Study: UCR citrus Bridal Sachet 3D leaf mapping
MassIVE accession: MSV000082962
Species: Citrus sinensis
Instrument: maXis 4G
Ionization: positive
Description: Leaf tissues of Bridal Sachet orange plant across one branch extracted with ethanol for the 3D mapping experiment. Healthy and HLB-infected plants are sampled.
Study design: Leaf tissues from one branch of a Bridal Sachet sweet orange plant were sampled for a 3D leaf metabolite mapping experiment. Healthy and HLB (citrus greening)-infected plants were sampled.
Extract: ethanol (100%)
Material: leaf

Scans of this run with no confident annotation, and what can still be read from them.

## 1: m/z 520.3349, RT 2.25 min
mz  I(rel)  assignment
520.3338  61  C22H50NO12+ (precursor)
518.3005  4
518.1522  4
517.2078  4
504.3089  24
503.3075  100  C22H47O12+ (loss of NH3)
309.1912  6
265.1650  6  C12H25O6+
221.1397  4
219.0693  4
177.1100  15  C8H17O4+
133.0833  27
89.0553  25
87.0438  7  C4H7O2+
Interpretation: Likely undecaethylene glycol, OCCOCCOCCOCCOCCOCCOCCOCCOCCOCCOCCO (C22H46O12, [M+NH4]+). This scan alone may not settle the call.
Structure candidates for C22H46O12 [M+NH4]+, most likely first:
  undecaethylene glycol, OCCOCCOCCOCCOCCOCCOCCOCCOCCOCCOCCO 83%
  none of these 17%

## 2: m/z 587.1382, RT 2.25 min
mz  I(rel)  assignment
587.1370  100  C26H28NaO14+ (precursor)
585.3346  7
585.2979  6
585.2146  6
585.1352  7
584.6343  18
584.1214  12
455.1039  8
438.0860  5
437.0840  10
387.0364  8  C18H11O10+
335.0567  10
313.0700  9
177.0510  9  C8H10NaO3+
Interpretation: The ion is C26H28NaO14+. This scan alone may not settle the call.

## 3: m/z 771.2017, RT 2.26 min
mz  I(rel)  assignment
610.1500  4
609.1485  20
496.2227  4
355.1389  5  C17H23O8+
345.0640  5  C10H17O13+
344.9849  5
304.0545  35
303.0505  100  C15H11O7+
289.0783  4
261.0814  5  C7H17O10+
187.0562  5
163.0077  4
127.0377  9  C6H7O3+
103.0393  5  C4H7O3+
Interpretation: Best ion formula, uncertain: C33H39O21+.

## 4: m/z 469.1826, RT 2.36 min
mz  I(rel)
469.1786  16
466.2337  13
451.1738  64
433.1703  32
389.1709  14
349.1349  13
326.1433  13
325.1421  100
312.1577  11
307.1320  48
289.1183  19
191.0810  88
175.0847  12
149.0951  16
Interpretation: Precursor loses H2O to 451.1738, C6H10O5 to 307.1320, C6H12O6 to 289.1183.

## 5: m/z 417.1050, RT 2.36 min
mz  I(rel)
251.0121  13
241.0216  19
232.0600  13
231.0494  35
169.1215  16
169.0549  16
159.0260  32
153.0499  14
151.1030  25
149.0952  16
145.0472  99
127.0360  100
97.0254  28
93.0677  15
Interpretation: The ion is C17H21O12+. This scan alone may not settle the call. Much of the strong signal is not assigned to this ion.

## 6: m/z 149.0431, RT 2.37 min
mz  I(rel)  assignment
149.0423  100  C5H9O5+ (precursor)
134.0109  2
133.0121  28  C4H5O5+ (loss of CH4)
124.0187  4
118.9644  3
116.9812  3
Interpretation: Best ion formula, uncertain: C5H9O5+. This scan alone may not settle the call.
Structure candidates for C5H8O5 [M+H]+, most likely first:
  Ribono-1,4-lactone, O=C1OC(CO)C(O)C1O 20%
  none of these 80%

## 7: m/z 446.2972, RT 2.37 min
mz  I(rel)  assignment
446.2935  82  C19H44NO10+ (precursor)
430.2667  11  C18H40NO10+ (loss of CH4)
429.3190  10
429.2719  100  C19H41O10+ (loss of NH3)
345.1655  10
204.9768  10
197.1105  13
179.0914  9  C7H15O5+
177.1123  15  C8H17O4+
147.0997  28  C7H15O3+
146.9688  9
133.0840  26  C6H13O3+
103.0717  23
89.0554  22
Interpretation: C19H44NO10+; most likely C19H40O10 as [M+NH4]+. No structure assigned. This scan alone may not settle the call.
Structure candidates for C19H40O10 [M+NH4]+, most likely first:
  nonaethylene glycol monomethyl ether, COCCOCCOCCOCCOCCOCCOCCOCCOCCO 42%
  none of these 58%

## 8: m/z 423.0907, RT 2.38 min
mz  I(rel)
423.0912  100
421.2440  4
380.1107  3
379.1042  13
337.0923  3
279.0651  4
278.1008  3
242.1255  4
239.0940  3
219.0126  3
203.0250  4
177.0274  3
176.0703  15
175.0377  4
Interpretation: Best ion formula, uncertain: C17H20NaO11+. This scan alone may not settle the call.

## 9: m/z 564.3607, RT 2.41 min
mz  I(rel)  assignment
564.3592  96  C24H54NO13+ (precursor)
547.3328  95  C24H51O13+ (loss of NH3)
375.1321  12
323.0893  14
314.0714  14
313.1639  12
313.0667  25
271.1574  12
197.0744  11
177.0528  100  C10H9O3+
175.0388  11  C10H7O3+
145.0252  21
133.0832  23
89.0560  31
Interpretation: Likely dodecaethylene glycol, OCCOCCOCCOCCOCCOCCOCCOCCOCCOCCOCCOCCO (C24H50O13, [M+NH4]+). This scan alone may not settle the call.
Structure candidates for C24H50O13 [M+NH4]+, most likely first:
  dodecaethylene glycol, OCCOCCOCCOCCOCCOCCOCCOCCOCCOCCOCCOCCO 78%
  none of these 22%

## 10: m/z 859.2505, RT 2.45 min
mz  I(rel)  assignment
551.1288  13  C14H31O22+
465.1349  15
463.1246  10
449.1425  10  C22H25O10+
431.1339  20
423.0945  16
304.0907  15
303.0875  100  C16H15O6+
302.9685  9  C2H7O17+
301.0763  9  C9H17O11+
177.0533  24  C10H9O3+
153.0179  22  C7H5O4+
127.0352  12
85.0202  11
Interpretation: Best ion formula, uncertain: C37H47O23+.

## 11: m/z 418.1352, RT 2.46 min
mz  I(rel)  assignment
249.0624  22
231.0521  24
177.0325  13
159.0289  59  C6H7O5+
153.0539  37  C8H9O3+
146.0525  11
145.0477  100  C6H9O4+
135.1161  19  C10H15+
127.0367  84
109.0231  10
105.0148  37
99.0397  10
97.0243  19
85.0240  25
Interpretation: Best ion formula, uncertain: C17H24NO11+. This scan alone may not settle the call.

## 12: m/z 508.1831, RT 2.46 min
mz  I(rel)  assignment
508.1820  100  C24H30NO11+ (precursor)
464.1272  11
454.2220  11
347.0783  12
285.1260  11  C21H17O+
261.1226  12
260.1282  49  C15H18NO3+
243.1228  29  C12H19O5+
242.1174  56  C15H16NO2+
223.1299  10  C13H19O3+
207.0627  23  C11H11O4+
188.0719  34
124.0337  10
115.0397  11  C5H7O3+
Interpretation: C24H30NO11+; most likely C24H29NO11 as [M+H]+. No structure assigned. This scan alone may not settle the call.

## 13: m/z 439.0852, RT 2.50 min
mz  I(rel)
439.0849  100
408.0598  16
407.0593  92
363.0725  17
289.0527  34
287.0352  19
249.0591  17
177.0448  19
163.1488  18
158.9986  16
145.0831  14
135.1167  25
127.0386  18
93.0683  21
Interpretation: Precursor loses CH4O to 407.0593. By mass alone: 163.1488 C12H19+, 135.1167 C10H15+.

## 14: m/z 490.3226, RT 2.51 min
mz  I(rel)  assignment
490.3228  100  C21H48NO11+ (precursor)
488.2053  4
487.2195  11
474.3042  21
473.2972  49  C21H45O11+ (loss of NH3)
290.1490  5
289.1461  6
209.1533  6  C13H21O2+
207.0571  5
191.1245  7
147.1017  13  C7H15O3+
133.0848  18  C6H13O3+
103.0707  18
89.0564  12
Interpretation: Tentatively COCCOCCOCCOCCOCCOCCOCCOCCOCCOCCO (C21H44O11, [M+NH4]+). This scan alone may not settle the call.
Structure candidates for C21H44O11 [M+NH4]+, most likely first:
  COCCOCCOCCOCCOCCOCCOCCOCCOCCOCCO 66%
  none of these 34%

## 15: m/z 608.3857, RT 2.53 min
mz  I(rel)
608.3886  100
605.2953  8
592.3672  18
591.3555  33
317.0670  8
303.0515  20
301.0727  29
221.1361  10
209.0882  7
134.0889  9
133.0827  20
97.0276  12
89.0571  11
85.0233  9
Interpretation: Best ion formula, uncertain: C26H58NO14+. This scan alone may not settle the call.

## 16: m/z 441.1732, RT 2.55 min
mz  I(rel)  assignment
441.1730  100  C19H30NaO10+ (precursor)
439.1599  4
423.1586  2  C19H28NaO9+ (loss of H2O)
398.1927  2
397.1833  16  C18H30NaO8+ (loss of CO2)
397.1433  2  C17H26NaO9+ (loss of C2H4O)
355.1769  2  C18H27O7+ (loss of CH3NaO3)
289.0554  3  C11H13O9+ (loss of C8H17NaO)
287.0355  2  C9H12NaO9+ (loss of C10H18O)
281.0633  1  C11H14NaO7+ (loss of C8H16O3)
277.1284  2  C12H21O7+ (loss of C7H9NaO3)
261.1104  1  C13H18NaO4+ (loss of C6H12O6)
243.0771  1
231.0487  2
Interpretation: Best ion formula, uncertain: C19H30NaO10+.

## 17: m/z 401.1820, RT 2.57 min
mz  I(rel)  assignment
383.1750  33
365.1593  34  C19H25O7+ (loss of 2 H2O)
347.1489  37  C19H23O6+ (loss of 3 H2O)
297.1734  33
261.1497  67  C16H21O3+ (loss of C3H8O6)
231.0514  41
153.1271  39  C10H17O+
145.0478  76  C6H9O4+
135.1141  78
127.0374  100  C6H7O3+
109.0240  46
105.0143  43
93.0668  36
85.0235  55
Interpretation: C19H29O9+; most likely C19H28O9 as [M+H]+. No structure assigned.

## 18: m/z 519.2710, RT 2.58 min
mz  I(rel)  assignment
519.2731  100  C27H39N2O8+ (precursor)
517.3220  6
399.0802  5
361.0956  5
356.1477  5  C20H22NO5+ (loss of C7H17NO3)
313.0775  6
219.1788  6
207.0640  5  C11H11O4+
191.1197  13
160.0755  26  C10H10NO+
149.0931  5  C5H13N2O3+
148.0775  7
127.0364  6
121.0991  5
Interpretation: C27H39N2O8+; most likely C27H38N2O8 as [M+H]+. No structure assigned. This scan alone may not settle the call.

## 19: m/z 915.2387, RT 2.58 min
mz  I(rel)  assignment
754.1944  6
753.1777  19  C33H37O20+ (loss of C6H10O5)
451.1362  6  C25H23O8+
441.1687  8  C28H25O5+
433.1367  12
307.1027  9  C12H19O9+
304.0568  17
303.0501  100  C15H11O7+
289.0888  9  C12H17O8+
271.0802  21  C12H15O7+
187.0598  6  C8H11O5+
145.0449  15
127.0363  21
103.0370  9  C4H7O3+
Interpretation: C39H47O25+; most likely C39H46O25 as [M+H]+. No structure assigned.

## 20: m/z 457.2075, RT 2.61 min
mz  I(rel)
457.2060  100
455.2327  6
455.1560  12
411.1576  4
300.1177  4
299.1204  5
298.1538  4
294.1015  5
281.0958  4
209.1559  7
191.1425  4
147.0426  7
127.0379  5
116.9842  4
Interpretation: Best ion formula, uncertain: C22H33O10+. This ion alone may not settle the call.

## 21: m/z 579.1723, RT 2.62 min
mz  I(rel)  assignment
579.1719  16  C27H31O14+ (precursor)
435.1201  2
434.1180  13
433.1145  58  C21H21O10+ (loss of C6H10O4)
273.0669  3
272.0645  17
271.0607  100  C15H11O5+
Interpretation: [M+H]+ of C27H30O14; a weak lead is Isorhoifolin, CC1OC(OCC2OC(Oc3cc(O)c4c(=O)cc(-c5ccc(O)cc5)oc4c3)C(O)C(O)C2O)C(O)C(O)C1O or something close to it.
Structure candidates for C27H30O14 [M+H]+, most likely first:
  Isorhoifolin, CC1OC(OCC2OC(Oc3cc(O)c4c(=O)cc(-c5ccc(O)cc5)oc4c3)C(O)C(O)C2O)C(O)C(O)C1O 68%
  none of these 32%

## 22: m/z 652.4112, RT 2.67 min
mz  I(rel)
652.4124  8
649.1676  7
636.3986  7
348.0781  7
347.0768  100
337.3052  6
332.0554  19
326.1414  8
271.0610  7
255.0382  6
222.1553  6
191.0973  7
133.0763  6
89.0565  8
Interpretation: Best ion formula, uncertain: C28H62NO15+. This scan alone may not settle the call.

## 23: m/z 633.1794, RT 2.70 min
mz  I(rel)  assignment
633.1781  100  C28H34NaO15+ (precursor)
630.6694  11
630.1717  14
483.1106  5
479.1375  4
477.1156  6
476.1162  28
395.0677  4
377.0590  8  C19H14NaO7+
331.1035  4  C14H19O9+
303.0866  12  C16H15O6+
177.0554  6  C10H9O3+
153.0161  13
85.0272  5
Interpretation: [M+Na]+ of C28H34O15; probably COc1cc(C2CC(=O)c3c(O)cc(OC4OC(CO)C(O)C(O)C4OC4OC(C)C(O)C(O)C4O)cc3O2)ccc1O or a near isomer.
Structure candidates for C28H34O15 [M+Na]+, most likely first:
  Hesperidin, COc1ccc(C2CC(=O)c3c(O)cc(OC4OC(COC5OC(C)C(O)C(O)C5O)C(O)C(O)C4O)cc3O2)cc1O 30%
  Neohesperidin, COc1ccc(C2CC(=O)c3c(O)cc(OC4OC(CO)C(O)C(O)C4OC4OC(C)C(O)C(O)C4O)cc3O2)cc1O 9%
  Clematin, COc1cc(C2CC(=O)c3c(O)cc(OC4OC(COC5OC(C)C(O)C(O)C5O)C(O)C(O)C4O)cc3O2)ccc1O 7%
  COc1cc(C2CC(=O)c3c(O)cc(OC4OC(CO)C(O)C(O)C4OC4OC(C)C(O)C(O)C4O)cc3O2)ccc1O 5%
  COc1ccc(C=CC(=O)c2c(O)cc(OC3OC(CO)C(O)C(O)C3OC3OC(C)C(O)C(O)C3O)cc2O)cc1O 4%
  none of these 45%

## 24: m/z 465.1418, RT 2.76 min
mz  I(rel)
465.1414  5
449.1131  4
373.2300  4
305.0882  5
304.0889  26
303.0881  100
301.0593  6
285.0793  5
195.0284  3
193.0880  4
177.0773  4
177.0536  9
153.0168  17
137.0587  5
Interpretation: C22H25O11+; most likely C22H24O11 as [M+H]+. No structure assigned.

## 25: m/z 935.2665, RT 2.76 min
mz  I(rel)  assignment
685.1605  15
667.1613  23
649.1445  11  C22H33O22+
630.6768  15
630.1710  27
503.0930  9
465.1494  14
449.1444  14
395.0641  9  C10H19O16+
377.0573  11
303.0885  100  C9H19O11+
301.0695  18  C16H13O6+
177.0528  10  C10H9O3+
153.0152  11
Interpretation: Best ion formula, uncertain: C39H51O26+.

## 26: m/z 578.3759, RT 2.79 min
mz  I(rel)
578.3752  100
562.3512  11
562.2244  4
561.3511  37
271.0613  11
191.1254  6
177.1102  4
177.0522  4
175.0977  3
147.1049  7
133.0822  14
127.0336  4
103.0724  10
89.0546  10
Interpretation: Likely COCCOCCOCCOCCOCCOCCOCCOCCOCCOCCOCCOCCO (C25H52O13, [M+NH4]+).

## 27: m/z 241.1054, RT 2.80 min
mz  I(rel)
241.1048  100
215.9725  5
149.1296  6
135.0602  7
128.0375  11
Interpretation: The ion is C10H18NaO5+. This ion alone may not settle the call.

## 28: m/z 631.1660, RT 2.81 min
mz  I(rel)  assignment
631.1644  100  C28H32NaO15+ (precursor)
628.3613  23
627.3563  23
609.1824  14
465.1382  14
463.1301  35  C24H24NaO8+ (loss of C4H8O7)
449.1476  19
375.0387  14
331.0928  13
304.0927  13
303.0883  26  C9H19O11+
301.0708  86  C16H13O6+
153.0156  15  C5H6NaO4+
129.0539  16  C6H9O3+
Interpretation: Best ion formula, uncertain: C28H32NaO15+. This scan alone may not settle the call.
Structure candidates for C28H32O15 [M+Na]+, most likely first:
  Diosmin, COc1ccc(-c2cc(=O)c3c(O)cc(OC4OC(COC5OC(C)C(O)C(O)C5O)C(O)C(O)C4O)cc3o2)cc1O 19%
  Cc1cc(O)c2c(=O)c(OC3OC(COC4OC(C)C(O)C(O)C4O)C(O)C(O)C3O)c(-c3ccc(O)c(O)c3)oc2c1 5%
  Cc1ccc(-c2oc3cc(O)cc(O)c3c(=O)c2OC2OC(COC3OC(C)C(O)C(O)C3O)C(O)C(O)C2O)cc1O 4%
  Hispidulin 7-O-neohesperidoside, COc1c(OC2OC(COC3OC(C)C(O)C(O)C3O)C(O)C(O)C2O)cc2oc(-c3ccc(O)cc3)cc(=O)c2c1O 3%
  4',5,7-trihydroxy-3-methoxyflavone-7-O-rutinoside, COc1c(-c2ccc(O)cc2)oc2cc(OC3OC(COC4OC(C)C(O)C(O)C4O)C(O)C(O)C3O)cc(O)c2c1=O 3%
  none of these 66%

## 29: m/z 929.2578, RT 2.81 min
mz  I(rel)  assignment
768.1943  7
767.2140  15
609.1804  12
463.1297  9
451.1396  7
433.1345  8  C18H25O12+
375.0347  8  C17H11O10+
318.0695  19
317.0688  100  C9H17O12+
307.1032  9  C12H19O9+
301.0765  12  C9H17O11+
271.0871  12
145.0472  13
127.0368  36
Interpretation: C40H49O25+; most likely C40H52O27 as [M+H-2H2O]+. No structure assigned.
